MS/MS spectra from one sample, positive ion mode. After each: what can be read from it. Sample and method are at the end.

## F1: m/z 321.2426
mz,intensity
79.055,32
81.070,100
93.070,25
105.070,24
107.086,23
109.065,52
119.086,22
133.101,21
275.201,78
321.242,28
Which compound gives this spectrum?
Tentatively the lipid FA 18:4;O ethyl ester (C20H32O3, [M+H]+). RT = 12.7 min.
Peak assignments: m/z 321.242 precursor | m/z 275.201 C18H27O2+ | m/z 133.101 C10H13+ | m/z 119.086 C9H11+ | m/z 109.065 C7H9O+ | m/z 107.086 C8H11+ | m/z 105.070 C8H9+ | m/z 93.070 C7H9+ | m/z 81.070 C6H9+ | m/z 79.055 C6H7+

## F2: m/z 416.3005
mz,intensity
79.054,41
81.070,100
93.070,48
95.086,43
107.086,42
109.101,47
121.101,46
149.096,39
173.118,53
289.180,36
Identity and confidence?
Ion C22H42NO6+, likely [M+NH4]+ of C22H38O6; structure open. This ion alone may not settle the call. RT = 12.6 min.
Peak assignments: m/z 173.118 C9H17O3+ | m/z 149.096 C10H13O+ | m/z 121.101 C9H13+ | m/z 109.101 C8H13+ | m/z 107.086 C8H11+ | m/z 95.086 C7H11+ | m/z 93.070 C7H9+ | m/z 81.070 C6H9+ | m/z 79.054 C6H7+

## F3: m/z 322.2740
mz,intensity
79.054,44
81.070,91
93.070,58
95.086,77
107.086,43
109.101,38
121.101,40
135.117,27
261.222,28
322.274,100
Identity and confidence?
Tentatively the lipid NAE 18:3 (C20H35NO2, [M+H]+). RT = 12.6 min.
Peak assignments: m/z 322.274 precursor | m/z 261.222 C18H29O+ | m/z 135.117 C10H15+ | m/z 121.101 C9H13+ | m/z 109.101 C8H13+ | m/z 107.086 C8H11+ | m/z 95.086 C7H11+ | m/z 93.070 C7H9+ | m/z 81.070 C6H9+ | m/z 79.054 C6H7+

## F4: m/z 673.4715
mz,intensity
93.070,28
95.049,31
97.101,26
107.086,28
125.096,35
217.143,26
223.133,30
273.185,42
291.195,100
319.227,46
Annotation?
Ion formula probably C40H65O8+. This ion alone may not settle the call. RT = 12.8 min.
Peak assignments: m/z 319.227 C20H31O3+ | m/z 291.195 C18H27O3+ | m/z 273.185 C18H25O2+ | m/z 223.133 C13H19O3+ | m/z 217.143 C11H21O4+ | m/z 125.096 C8H13O+ | m/z 107.086 C8H11+ | m/z 97.101 C7H13+ | m/z 95.049 C6H7O+ | m/z 93.070 C7H9+

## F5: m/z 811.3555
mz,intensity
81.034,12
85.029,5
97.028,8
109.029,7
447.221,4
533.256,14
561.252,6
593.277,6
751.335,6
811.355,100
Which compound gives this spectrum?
Precursor loses C2H4O2 to 751.335. Small ions: 109.029 C6H5O2+, 97.028 C5H5O2+, 85.029 C4H5O2+, 81.034 C5H5O+. No confident formula. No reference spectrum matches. RT = 12.7 min

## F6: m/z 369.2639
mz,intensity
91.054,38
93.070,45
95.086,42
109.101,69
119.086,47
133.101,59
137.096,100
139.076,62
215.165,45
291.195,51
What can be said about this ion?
Ion C21H37O5+, likely [M+H]+ of C21H36O5; structure open. RT = 12.8 min.
Peak assignments: m/z 291.195 C18H27O3+ | m/z 215.165 C12H23O3+ | m/z 139.076 C8H11O2+ | m/z 137.096 C9H13O+ | m/z 133.101 C10H13+ | m/z 119.086 C9H11+ | m/z 109.101 C8H13+ | m/z 95.086 C7H11+ | m/z 93.070 C7H9+ | m/z 91.054 C7H7+

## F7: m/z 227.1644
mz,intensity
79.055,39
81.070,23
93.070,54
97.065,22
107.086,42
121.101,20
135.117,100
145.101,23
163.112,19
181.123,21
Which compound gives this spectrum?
Tentatively the lipid FA 11:2;O ethyl ester (C13H22O3, [M+H]+). RT = 12.6 min.
Peak assignments: m/z 181.123 C11H17O2+ | m/z 163.112 C11H15O+ | m/z 145.101 C11H13+ | m/z 135.117 C10H15+ | m/z 121.101 C9H13+ | m/z 107.086 C8H11+ | m/z 97.065 C6H9O+ | m/z 93.070 C7H9+ | m/z 81.070 C6H9+ | m/z 79.055 C6H7+

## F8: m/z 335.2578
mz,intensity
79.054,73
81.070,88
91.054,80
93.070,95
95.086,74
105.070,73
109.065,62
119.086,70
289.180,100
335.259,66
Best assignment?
Ion formula C21H35O3+; adduct and structure open. RT = 12.6 min.
Peak assignments: m/z 335.259 precursor | m/z 119.086 C9H11+ | m/z 109.065 C7H9O+ | m/z 105.070 C8H9+ | m/z 95.086 C7H11+ | m/z 93.070 C7H9+ | m/z 91.054 C7H7+ | m/z 81.070 C6H9+ | m/z 79.054 C6H7+

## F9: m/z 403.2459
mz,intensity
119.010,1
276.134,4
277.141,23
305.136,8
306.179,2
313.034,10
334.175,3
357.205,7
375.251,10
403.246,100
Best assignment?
Ion formula probably C22H36NaO5+. RT = 12.9 min.
Peak assignments: m/z 403.246 precursor | m/z 375.251 C21H36NaO4+ | m/z 357.205 C20H30NaO4+ | m/z 334.175 C17H27NaO5+• | m/z 305.136 C15H22NaO5+ | m/z 277.141 C14H22NaO4+ | m/z 276.134 C14H21NaO4+• | m/z 119.010 C5H4NaO2+

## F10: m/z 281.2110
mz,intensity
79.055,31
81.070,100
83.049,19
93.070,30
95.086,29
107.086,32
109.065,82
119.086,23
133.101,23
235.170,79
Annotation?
Ion C17H29O3+, likely [M+H]+ of C17H28O3; structure open. RT = 12.7 min.
Peak assignments: m/z 235.170 C15H23O2+ | m/z 133.101 C10H13+ | m/z 119.086 C9H11+ | m/z 109.065 C7H9O+ | m/z 107.086 C8H11+ | m/z 95.086 C7H11+ | m/z 93.070 C7H9+ | m/z 83.049 C5H7O+ | m/z 81.070 C6H9+ | m/z 79.055 C6H7+

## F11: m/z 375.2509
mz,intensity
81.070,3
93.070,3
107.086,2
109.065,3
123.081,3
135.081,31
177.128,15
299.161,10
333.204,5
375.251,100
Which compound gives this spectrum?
Ion formula probably C21H36NaO4+. This ion alone may not settle the call. RT = 12.8 min.
Peak assignments: m/z 375.251 precursor | m/z 333.204 C18H30NaO4+ | m/z 177.128 C12H17O+ | m/z 135.081 C9H11O+ | m/z 123.081 C8H11O+ | m/z 109.065 C7H9O+ | m/z 107.086 C8H11+ | m/z 93.070 C7H9+ | m/z 81.070 C6H9+

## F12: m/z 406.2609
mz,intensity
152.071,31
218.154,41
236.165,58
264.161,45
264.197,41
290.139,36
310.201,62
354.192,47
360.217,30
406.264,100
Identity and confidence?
Small ions: 152.071 C8H10NO2+. No confident formula. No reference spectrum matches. RT = 12.8 min

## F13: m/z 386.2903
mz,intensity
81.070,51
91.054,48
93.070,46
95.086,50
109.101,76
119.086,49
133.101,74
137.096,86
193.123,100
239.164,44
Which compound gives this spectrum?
Ion C21H40NO5+, likely [M+NH4]+ of C21H36O5; structure open. Likely class: Fatty Acyls. RT = 12.7 min.
Peak assignments: m/z 239.164 C14H23O3+ | m/z 193.123 C12H17O2+ | m/z 137.096 C9H13O+ | m/z 133.101 C10H13+ | m/z 119.086 C9H11+ | m/z 109.101 C8H13+ | m/z 95.086 C7H11+ | m/z 93.070 C7H9+ | m/z 91.054 C7H7+ | m/z 81.070 C6H9+

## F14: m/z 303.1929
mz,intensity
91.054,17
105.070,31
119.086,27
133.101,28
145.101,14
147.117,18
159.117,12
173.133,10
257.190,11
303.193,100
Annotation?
Ion C17H28NaO3+, likely [M+Na]+ of C17H28O3; structure open. RT = 12.7 min.
Peak assignments: m/z 303.193 precursor | m/z 173.133 C13H17+ | m/z 159.117 C12H15+ | m/z 147.117 C11H15+ | m/z 145.101 C11H13+ | m/z 133.101 C10H13+ | m/z 119.086 C9H11+ | m/z 105.070 C8H9+ | m/z 91.054 C7H7+

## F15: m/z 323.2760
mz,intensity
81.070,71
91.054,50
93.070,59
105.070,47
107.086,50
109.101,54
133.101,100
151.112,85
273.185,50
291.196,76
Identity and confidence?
Small ions: 109.101 C8H13+, 107.086 C8H11+, 105.070 C8H9+, 93.070 C7H9+, 91.054 C7H7+, 81.070 C6H9+. Possible markers: 91.054 (benzyl or tropylium). No confident formula. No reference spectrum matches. RT = 12.7 min

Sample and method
Study organism: Solanum lycopersicum
Mass spectrometer: Q Exactive
Preparation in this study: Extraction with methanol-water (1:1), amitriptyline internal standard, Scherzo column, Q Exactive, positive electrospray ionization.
Material: soil
Method: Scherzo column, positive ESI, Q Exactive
Extract: methanol-water (1:1)
Data set: Tomato Endophyte Positive Mode
